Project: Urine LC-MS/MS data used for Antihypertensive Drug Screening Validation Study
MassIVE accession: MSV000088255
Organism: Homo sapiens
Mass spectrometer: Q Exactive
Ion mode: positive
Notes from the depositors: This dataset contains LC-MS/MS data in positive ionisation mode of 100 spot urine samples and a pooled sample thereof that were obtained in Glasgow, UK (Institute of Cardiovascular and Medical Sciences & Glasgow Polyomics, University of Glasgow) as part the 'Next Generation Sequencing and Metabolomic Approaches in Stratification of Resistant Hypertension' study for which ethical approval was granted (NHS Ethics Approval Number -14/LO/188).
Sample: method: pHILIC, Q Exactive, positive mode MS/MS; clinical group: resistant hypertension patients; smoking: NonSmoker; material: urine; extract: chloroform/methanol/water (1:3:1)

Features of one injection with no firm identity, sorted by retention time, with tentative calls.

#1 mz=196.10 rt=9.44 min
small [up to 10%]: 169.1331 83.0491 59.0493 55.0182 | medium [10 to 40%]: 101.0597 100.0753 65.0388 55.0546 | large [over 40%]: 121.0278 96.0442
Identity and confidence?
No annotation.

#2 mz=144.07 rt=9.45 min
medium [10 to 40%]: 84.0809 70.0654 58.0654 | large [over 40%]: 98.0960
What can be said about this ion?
By mass alone: 98.0960 C6H12N+, 84.0809 C5H10N+, 70.0654 C4H8N+.

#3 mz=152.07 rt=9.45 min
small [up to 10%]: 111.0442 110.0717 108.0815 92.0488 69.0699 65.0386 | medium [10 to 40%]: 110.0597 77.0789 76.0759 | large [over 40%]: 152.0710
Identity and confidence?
By mass alone: 111.0442 C6H7O2+, 110.0717 C5H8N3+, 110.0597 C6H8NO+, 76.0759 C3H10NO+, 69.0699 C5H9+, 65.0386 C5H5+.
